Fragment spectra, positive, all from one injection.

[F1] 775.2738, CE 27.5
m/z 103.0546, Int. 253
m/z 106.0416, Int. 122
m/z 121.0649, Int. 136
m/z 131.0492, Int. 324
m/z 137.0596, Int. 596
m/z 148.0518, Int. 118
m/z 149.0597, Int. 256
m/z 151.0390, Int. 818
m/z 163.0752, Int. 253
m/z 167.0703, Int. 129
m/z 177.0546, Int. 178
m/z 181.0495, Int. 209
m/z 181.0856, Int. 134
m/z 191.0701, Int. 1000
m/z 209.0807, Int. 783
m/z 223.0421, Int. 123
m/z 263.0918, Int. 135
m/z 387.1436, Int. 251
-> Fragments with one fitting formula: 121.0649 C8H9O+, 103.0546 C8H7+. No confident formula. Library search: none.

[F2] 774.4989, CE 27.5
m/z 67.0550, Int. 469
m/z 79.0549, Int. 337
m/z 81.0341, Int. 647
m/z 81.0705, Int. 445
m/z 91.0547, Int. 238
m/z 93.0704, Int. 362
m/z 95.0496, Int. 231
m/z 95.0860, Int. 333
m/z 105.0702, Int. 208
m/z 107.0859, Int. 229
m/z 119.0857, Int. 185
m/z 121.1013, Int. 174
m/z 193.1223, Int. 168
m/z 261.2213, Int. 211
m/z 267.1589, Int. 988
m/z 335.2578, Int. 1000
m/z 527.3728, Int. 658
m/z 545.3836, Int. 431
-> Fragments with one fitting formula: 121.1013 C9H13+, 119.0857 C9H11+, 107.0859 C8H11+, 105.0702 C8H9+, 95.0860 C7H11+, 95.0496 C6H7O+, 93.0704 C7H9+, 91.0547 C7H7+. Often a marker: 91.0547 (benzyl or tropylium); isomers are possible. No confident formula. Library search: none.

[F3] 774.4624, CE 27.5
m/z 55.0550, Int. 265 [C4H7+]
m/z 67.0550, Int. 869 [C5H7+]
m/z 69.0706, Int. 355 [C5H9+]
m/z 79.0549, Int. 556 [C6H7+]
m/z 81.0705, Int. 1000 [C6H9+]
m/z 83.0861, Int. 187 [C6H11+]
m/z 91.0547, Int. 531 [C7H7+]
m/z 93.0704, Int. 654 [C7H9+]
m/z 95.0860, Int. 369 [C7H11+]
m/z 105.0701, Int. 326 [C8H9+]
m/z 107.0859, Int. 382 [C8H11+]
m/z 109.1014, Int. 185 [C8H13+]
m/z 119.0856, Int. 190 [C9H11+]
m/z 133.1011, Int. 259 [C10H13+]
m/z 135.1169, Int. 201 [C10H15+]
m/z 195.1379, Int. 188 [C12H19O2+]
m/z 269.1746, Int. 510 [C15H25O4+]
m/z 543.3680, Int. 205
-> Likely formula C39H64O14 ([M+NH4]+, ion C39H68NO14+). (p = 0.77).

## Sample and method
Species named by the depositors: Morella rubra
Instrument: Q Exactive
Title: Reference metabolome of Morella rubra, several tissues, redundant spectra removed
